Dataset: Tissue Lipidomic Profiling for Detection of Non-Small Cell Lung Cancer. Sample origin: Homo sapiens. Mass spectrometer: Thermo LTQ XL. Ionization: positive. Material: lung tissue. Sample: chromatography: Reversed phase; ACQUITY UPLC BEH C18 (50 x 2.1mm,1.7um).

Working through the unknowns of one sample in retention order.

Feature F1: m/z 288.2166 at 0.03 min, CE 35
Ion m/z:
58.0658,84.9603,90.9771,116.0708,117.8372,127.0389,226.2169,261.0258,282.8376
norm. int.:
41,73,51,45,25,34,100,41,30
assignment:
C3H8N+,-,-,C5H10NO2+,-,C6H7O3+,C14H28NO+,-,-
Tentative composition C15H30NO4+. The spectrum may be mixed.

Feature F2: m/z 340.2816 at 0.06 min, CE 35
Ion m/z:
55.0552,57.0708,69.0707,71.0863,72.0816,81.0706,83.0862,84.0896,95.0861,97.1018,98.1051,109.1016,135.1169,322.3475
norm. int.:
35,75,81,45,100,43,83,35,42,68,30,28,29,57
Low-mass fragments fit 135.1169 C10H15+, 109.1016 C8H13+, 97.1018 C7H13+, 95.0861 C7H11+. The spectrum may be mixed.

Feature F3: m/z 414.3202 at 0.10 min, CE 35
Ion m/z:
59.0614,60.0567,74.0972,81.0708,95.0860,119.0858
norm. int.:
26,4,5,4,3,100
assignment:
-,-,C4H12N+,-,-,C9H11+
Tentative composition C23H44NO5+.

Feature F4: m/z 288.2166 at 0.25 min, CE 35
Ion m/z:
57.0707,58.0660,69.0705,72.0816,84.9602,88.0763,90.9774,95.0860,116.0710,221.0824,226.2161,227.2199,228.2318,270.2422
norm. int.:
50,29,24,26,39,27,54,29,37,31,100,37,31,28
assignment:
C4H9+,C3H8N+,C5H9+,C4H10N+,-,C4H10NO+,-,C7H11+,C5H10NO2+,-,C14H28NO+,-,-,-
Tentative composition C15H30NO4+.

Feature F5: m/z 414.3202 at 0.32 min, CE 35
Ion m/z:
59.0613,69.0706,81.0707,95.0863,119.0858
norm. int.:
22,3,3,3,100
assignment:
-,-,-,-,C9H11+
Tentative composition C23H44NO5+. The spectrum may be mixed.

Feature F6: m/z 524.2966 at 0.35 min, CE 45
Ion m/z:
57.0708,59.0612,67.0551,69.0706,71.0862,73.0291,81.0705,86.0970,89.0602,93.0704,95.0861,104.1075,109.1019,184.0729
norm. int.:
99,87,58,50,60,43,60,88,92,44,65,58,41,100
Low-mass fragments fit 104.1075 C5H14NO+, 95.0861 C7H11+, 93.0704 C7H9+, 89.0602 C4H9O2+, 86.0970 C5H12N+. Possible markers: 104.1075 (choline), 89.0602 (polyethylene glycol unit).

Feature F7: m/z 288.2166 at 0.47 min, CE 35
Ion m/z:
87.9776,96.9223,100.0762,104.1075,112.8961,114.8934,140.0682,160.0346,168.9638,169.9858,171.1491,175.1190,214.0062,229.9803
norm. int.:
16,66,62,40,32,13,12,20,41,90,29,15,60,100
Tentative composition C15H30NO4+. Some main peaks are unassigned, so the spectrum may be mixed.

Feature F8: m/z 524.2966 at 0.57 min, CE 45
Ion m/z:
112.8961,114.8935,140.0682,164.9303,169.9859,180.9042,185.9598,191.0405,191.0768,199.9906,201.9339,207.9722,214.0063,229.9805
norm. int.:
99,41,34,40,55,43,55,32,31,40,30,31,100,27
No confident match or formula.

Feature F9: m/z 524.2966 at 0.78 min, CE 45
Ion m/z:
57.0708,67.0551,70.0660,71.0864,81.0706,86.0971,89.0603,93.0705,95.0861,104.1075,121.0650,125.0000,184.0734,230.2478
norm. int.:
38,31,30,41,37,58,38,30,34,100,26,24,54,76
Low-mass fragments fit 121.0650 C8H9O+, 104.1075 C5H14NO+, 95.0861 C7H11+, 93.0705 C7H9+, 89.0603 C4H9O2+. Possible markers: 104.1075 (choline), 89.0603 (polyethylene glycol unit).

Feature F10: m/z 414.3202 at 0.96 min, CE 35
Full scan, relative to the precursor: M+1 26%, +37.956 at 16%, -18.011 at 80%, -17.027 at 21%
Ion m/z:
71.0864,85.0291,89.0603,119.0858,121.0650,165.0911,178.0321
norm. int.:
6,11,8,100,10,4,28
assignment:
C5H11+,C4H5O2+,-,C9H11+,C8H9O+,C10H13O2+,-
Tentative composition C23H44NO5+. The call may need more than this one scan.
Ranked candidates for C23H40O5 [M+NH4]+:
  nonoxynol 4, CCCCCCCCCc1ccc(OCCOCCOCCOCCO)cc1 (0.20)
  CCCCCCC(C)(C)c1ccc(OCCOCCOCCOCCO)cc1 (0.17)
  something else (0.63)

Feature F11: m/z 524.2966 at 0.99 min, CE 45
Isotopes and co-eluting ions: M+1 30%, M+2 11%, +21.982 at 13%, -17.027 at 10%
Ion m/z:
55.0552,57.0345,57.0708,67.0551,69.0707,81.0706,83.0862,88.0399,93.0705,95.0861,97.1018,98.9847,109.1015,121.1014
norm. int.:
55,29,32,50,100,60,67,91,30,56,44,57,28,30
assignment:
-,-,-,C5H7+,C5H9+,C6H9+,C6H11+,C3H6NO2+,C7H9+,C7H11+,C7H13+,H4O4P+,C8H13+,C9H13+
Likely the lipid LPS 18:1 (C24H46NO9P, [M+H]+).

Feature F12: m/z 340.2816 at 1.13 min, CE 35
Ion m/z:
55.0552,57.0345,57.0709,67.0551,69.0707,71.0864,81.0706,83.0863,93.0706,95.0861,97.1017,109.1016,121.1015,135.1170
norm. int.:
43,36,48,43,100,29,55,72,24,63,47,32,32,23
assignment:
-,-,-,C5H7+,C5H9+,C5H11+,C6H9+,C6H11+,C7H9+,C7H11+,C7H13+,C8H13+,C9H13+,C10H15+
Tentative composition C20H38NO3+.

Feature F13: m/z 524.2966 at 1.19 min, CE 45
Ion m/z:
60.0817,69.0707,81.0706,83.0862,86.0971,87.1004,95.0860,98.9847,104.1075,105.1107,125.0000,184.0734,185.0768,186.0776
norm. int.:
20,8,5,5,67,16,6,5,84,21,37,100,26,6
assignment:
C3H10N+,C5H9+,C6H9+,C6H11+,C5H12N+,-,C7H11+,H4O4P+,C5H14NO+,-,C2H6O4P+,C5H15NO4P+,-,-
Tentatively the lipid PC 16:1;O (C24H46NO9P, [M+H]+). The spectrum may be mixed.

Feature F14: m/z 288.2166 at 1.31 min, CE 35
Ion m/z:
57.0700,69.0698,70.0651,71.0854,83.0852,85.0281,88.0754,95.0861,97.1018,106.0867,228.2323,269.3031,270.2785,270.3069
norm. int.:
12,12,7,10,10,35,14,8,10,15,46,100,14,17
Low-mass fragments fit 106.0867 C4H12NO2+, 97.1018 C7H13+, 95.0861 C7H11+, 88.0754 C4H10NO+, 85.0281 C4H5O2+, 83.0852 C6H11+, 71.0854 C5H11+, 70.0651 C4H8N+, 69.0698 C5H9+, 57.0700 C4H9+.

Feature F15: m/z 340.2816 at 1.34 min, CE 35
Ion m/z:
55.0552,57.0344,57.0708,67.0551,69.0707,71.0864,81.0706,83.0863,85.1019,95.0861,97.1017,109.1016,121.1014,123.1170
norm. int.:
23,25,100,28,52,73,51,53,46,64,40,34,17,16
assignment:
-,-,-,C5H7+,C5H9+,C5H11+,C6H9+,C6H11+,C6H13+,C7H11+,C7H13+,C8H13+,C9H13+,C9H15+
Tentative composition C20H38NO3+.

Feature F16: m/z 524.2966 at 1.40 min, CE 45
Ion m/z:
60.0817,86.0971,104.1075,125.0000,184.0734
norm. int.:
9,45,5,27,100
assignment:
C3H10N+,C5H12N+,C5H14NO+,C2H6O4P+,C5H15NO4P+
Tentatively the lipid PC 16:1;O (C24H46NO9P, [M+H]+). The spectrum may be mixed.

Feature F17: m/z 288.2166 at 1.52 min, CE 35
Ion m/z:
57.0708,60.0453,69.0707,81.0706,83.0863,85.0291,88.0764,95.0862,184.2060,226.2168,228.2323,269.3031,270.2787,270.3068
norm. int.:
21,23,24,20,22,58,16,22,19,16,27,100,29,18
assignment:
-,-,C5H9+,C6H9+,C6H11+,C4H5O2+,-,C7H11+,C12H26N+,C14H28NO+,-,-,-,-
Tentative composition C15H30NO4+. The call may need more than this one scan.

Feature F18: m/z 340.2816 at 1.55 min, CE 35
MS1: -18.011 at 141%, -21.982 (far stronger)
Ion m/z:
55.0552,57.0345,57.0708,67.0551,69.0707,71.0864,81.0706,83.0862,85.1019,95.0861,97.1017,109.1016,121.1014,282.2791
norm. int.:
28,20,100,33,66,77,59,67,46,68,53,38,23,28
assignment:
-,-,-,C5H7+,C5H9+,C5H11+,C6H9+,C6H11+,C6H13+,C7H11+,C7H13+,C8H13+,C9H13+,C18H36NO+
Tentative composition C20H38NO3+.

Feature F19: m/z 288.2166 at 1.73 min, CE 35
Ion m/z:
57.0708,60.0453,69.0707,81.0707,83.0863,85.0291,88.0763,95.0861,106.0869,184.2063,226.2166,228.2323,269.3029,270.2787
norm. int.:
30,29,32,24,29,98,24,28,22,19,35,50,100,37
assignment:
C4H9+,-,C5H9+,C6H9+,C6H11+,C4H5O2+,-,C7H11+,-,C12H26N+,C14H28NO+,-,-,-
Tentative composition C15H30NO4+. The call may need more than this one scan.

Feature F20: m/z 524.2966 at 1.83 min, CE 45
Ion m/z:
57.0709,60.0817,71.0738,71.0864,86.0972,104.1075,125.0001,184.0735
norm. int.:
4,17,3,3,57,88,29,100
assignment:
-,-,-,-,C5H12N+,C5H14NO+,C2H6O4P+,C5H15NO4P+
Tentatively the lipid PC 16:1;O (C24H46NO9P, [M+H]+).

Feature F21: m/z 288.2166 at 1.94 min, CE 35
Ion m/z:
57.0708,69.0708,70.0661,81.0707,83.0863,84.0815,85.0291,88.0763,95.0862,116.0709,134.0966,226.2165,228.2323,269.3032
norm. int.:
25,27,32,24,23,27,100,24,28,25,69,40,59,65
Low-mass fragments fit 116.0709 C5H10NO2+, 88.0763 C4H10NO+.

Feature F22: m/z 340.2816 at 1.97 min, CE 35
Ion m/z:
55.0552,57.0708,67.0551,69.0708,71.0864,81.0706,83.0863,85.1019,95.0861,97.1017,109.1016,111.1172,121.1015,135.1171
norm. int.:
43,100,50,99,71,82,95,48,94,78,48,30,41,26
Low-mass fragments fit 135.1171 C10H15+, 121.1015 C9H13+, 111.1172 C8H15+, 109.1016 C8H13+, 97.1017 C7H13+, 95.0861 C7H11+.

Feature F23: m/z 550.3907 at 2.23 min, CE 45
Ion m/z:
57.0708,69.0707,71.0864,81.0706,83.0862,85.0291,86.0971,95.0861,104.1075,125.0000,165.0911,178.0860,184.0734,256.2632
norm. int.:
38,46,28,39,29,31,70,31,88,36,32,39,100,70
Low-mass fragments fit 104.1075 C5H14NO+, 95.0861 C7H11+. Possible markers: 104.1075 (choline). The spectrum may be mixed.

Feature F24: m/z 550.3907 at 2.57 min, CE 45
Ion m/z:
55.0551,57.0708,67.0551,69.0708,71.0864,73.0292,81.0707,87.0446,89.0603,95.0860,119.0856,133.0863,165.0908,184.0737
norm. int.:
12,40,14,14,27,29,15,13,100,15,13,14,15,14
Low-mass fragments fit 133.0863 C6H13O3+, 119.0856 C9H11+, 95.0860 C7H11+, 89.0603 C4H9O2+, 87.0446 C4H7O2+. Possible markers: 89.0603 (polyethylene glycol unit). The spectrum may be mixed.

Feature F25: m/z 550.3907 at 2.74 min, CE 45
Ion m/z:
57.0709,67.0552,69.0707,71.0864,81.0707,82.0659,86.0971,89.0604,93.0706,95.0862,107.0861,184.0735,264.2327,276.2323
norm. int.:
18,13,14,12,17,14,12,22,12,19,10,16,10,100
Low-mass fragments fit 107.0861 C8H11+.

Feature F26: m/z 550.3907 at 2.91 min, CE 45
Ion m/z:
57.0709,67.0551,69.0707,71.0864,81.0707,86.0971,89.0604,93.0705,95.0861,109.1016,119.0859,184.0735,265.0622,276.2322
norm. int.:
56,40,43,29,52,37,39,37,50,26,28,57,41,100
Low-mass fragments fit 119.0859 C9H11+, 109.1016 C8H13+, 95.0861 C7H11+, 93.0705 C7H9+.

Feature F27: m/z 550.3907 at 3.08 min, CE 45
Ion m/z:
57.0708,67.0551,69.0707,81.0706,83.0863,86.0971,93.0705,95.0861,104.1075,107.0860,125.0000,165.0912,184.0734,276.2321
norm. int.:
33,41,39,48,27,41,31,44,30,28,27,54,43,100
Low-mass fragments fit 165.0912 C10H13O2+, 107.0860 C8H11+, 104.1075 C5H14NO+, 95.0861 C7H11+, 93.0705 C7H9+. Possible markers: 104.1075 (choline). The spectrum may be mixed.

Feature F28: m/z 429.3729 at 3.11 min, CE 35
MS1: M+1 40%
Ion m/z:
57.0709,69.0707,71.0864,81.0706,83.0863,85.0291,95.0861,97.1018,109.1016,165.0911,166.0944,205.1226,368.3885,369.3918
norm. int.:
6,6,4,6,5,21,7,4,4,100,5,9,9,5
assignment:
-,C5H9+,C5H11+,C6H9+,C6H11+,C4H5O2+,C7H11+,-,C8H13+,C10H13O2+,-,C13H17O2+,-,-
Tentative composition C29H49O2+.
Ranked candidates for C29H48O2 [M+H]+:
  C=C(C)CCCC(C)CCCC(C)CCCC1(C)CCc2c(C)c(O)c(C)c(C)c2O1 (0.30)
  Cc1c(C)c2c(c(C)c1O)CCC(C)(CCCC(C)CCCC(C)CCC1CC1C)O2 (0.05)
  C=C(C)C(CCC(C)CCCC(C)C)CCC1(C)CCc2c(C)c(O)c(C)c(C)c2O1 (0.03)
  something else (0.62)

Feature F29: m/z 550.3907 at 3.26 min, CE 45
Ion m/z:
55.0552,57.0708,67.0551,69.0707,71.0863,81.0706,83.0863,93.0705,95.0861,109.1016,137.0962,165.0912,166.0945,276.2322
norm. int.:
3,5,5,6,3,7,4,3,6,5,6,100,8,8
Low-mass fragments fit 165.0912 C10H13O2+, 137.0962 C9H13O+, 95.0861 C7H11+. Ranked ion formulas (unconfirmed): C35H52NO4+ 0.11; C32H56NO4S+ 0.09.
